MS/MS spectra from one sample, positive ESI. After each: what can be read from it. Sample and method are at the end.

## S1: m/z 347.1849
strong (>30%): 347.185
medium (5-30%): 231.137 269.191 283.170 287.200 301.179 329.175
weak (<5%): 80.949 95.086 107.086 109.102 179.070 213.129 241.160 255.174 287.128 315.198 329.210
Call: Ion formula probably C20H27O5+. Confidence 0.84. RT 498 s.
Assigned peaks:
  95.086 C7H11+
  107.086 C8H11+
  109.102 C8H13+
  179.070 C10H11O3+
  213.129 C15H17O+
  241.160 C17H21O+
  269.191 C19H25O+
  283.170 C19H23O2+
  329.175 C20H25O4+
  347.185 C20H27O5+ (precursor)

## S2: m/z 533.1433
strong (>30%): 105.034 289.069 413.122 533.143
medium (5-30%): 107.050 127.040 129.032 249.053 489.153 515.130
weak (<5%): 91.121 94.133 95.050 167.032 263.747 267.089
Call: Mass differences fit CO2 to 489.153. Fragments with one fitting formula: 127.040 C6H7O3+. Candidate ion formulas, none certain: C27H26NaO10+ (78% of fragment height). RT 497 s.

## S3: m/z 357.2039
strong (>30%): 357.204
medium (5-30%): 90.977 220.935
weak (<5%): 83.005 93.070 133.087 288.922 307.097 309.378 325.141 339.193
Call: Ion formula probably C20H30NaO4+. RT 479 s.

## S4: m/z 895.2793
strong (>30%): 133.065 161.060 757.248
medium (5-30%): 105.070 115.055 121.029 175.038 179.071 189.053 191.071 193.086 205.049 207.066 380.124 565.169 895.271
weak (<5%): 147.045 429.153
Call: Likely formula C46H48O17 ([M+Na]+, ion C46H48NaO17+). Confidence 0.85. RT 492 s.
Assigned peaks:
  105.070 C8H9+
  115.055 C9H7+
  121.029 C7H5O2+
  133.065 C9H9O+
  147.045 C9H7O2+
  161.060 C10H9O2+
  175.038 C8H8NaO3+
  179.071 C10H11O3+
  189.053 C9H10NaO3+
  191.071 C11H11O3+
  193.086 C11H13O3+
  205.049 C9H10NaO4+
  207.066 C11H11O4+
  565.169 C28H30NaO11+
  757.248 C39H42NaO14+
  895.271 C46H48NaO17+ (precursor)

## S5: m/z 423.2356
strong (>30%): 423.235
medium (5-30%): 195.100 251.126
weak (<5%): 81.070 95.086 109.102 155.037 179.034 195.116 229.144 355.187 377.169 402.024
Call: Ion formula probably C21H36NaO7+. RT 483 s.
Assigned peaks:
  81.070 C6H9+
  95.086 C7H11+
  109.102 C8H13+
  179.034 C9H7O4+
  195.100 C9H16NaO3+
  229.144 C12H21O4+
  251.126 C12H20NaO4+
  423.235 C21H36NaO7+ (precursor)

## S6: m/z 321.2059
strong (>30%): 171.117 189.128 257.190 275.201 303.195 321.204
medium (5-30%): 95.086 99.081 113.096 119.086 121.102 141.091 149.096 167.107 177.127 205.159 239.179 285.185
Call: Mass differences fit H2O to 303.195, 2 H2O to 285.185, CH2O2 to 275.201, CH2O2 + H2O to 257.190. Fragments with one fitting formula: 171.117 C13H15+, 149.096 C10H13O+, 121.102 C9H13+, 119.086 C9H11+, 113.096 C7H13O+, 99.081 C6H11O+, 95.086 C7H11+. RT 477 s.

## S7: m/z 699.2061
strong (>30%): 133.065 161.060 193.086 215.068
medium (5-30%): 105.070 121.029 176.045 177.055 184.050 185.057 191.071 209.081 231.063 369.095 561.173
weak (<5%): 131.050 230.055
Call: Tentatively COc1cc(C(O)C(COC(=O)c2ccc(O)cc2)Oc2c(OC)cc(C=CCOC(=O)c3ccc(O)cc3)cc2OC)cc(OC)c1O or a related isomer (C36H36O13, [M+Na]+). Likely class: Furanoid lignans. Confidence 0.51. RT 487 s.
Assigned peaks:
  105.070 C8H9+
  121.029 C7H5O2+
  133.065 C9H9O+
  161.060 C10H9O2+
  176.045 C8H9NaO3+•
  177.055 C10H9O3+
  184.050 C10H9NaO2+•
  185.057 C10H10NaO2+
  191.071 C11H11O3+
  193.086 C11H13O3+
  209.081 C11H13O4+
  215.068 C11H12NaO3+
  231.063 C11H12NaO4+
  369.095 C18H18NaO7+
  561.173 C29H30NaO10+
Chance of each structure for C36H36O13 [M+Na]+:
  COc1cc(C(O)C(COC(=O)c2ccc(O)cc2)Oc2c(OC)cc(C=CCOC(=O)c3ccc(O)cc3)cc2OC)cc(OC)c1O: 25%
  Quiquelignan f, COc1ccc(C(O)C(COC(=O)c2ccc(O)cc2)Oc2c(OC)cc(C=CCOC(=O)c3ccc(O)cc3)cc2OC)c(OC)c1O: 10%
  none of these: 65%

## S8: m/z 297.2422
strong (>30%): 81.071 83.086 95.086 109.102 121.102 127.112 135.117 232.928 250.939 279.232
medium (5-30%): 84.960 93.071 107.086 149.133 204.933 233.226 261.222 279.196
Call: Composition C18H33O3+; not identified further. Confidence 0.97. RT 486 s.
Assigned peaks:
  81.071 C6H9+
  83.086 C6H11+
  93.071 C7H9+
  95.086 C7H11+
  107.086 C8H11+
  109.102 C8H13+
  121.102 C9H13+
  127.112 C8H15O+
  135.117 C10H15+
  149.133 C11H17+
  233.226 C17H29+
  261.222 C18H29O+
  279.232 C18H31O2+

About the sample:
Organism: Mus musculus
Mass spectrometer: Q Exactive
Method: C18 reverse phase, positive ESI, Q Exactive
Material: feces
Health: healthy
Extract: methanol-water (4:1)
Data set: Mouse dietary study - iron supplementation and depletion
Tags: Dietary study, iron, metals
MassIVE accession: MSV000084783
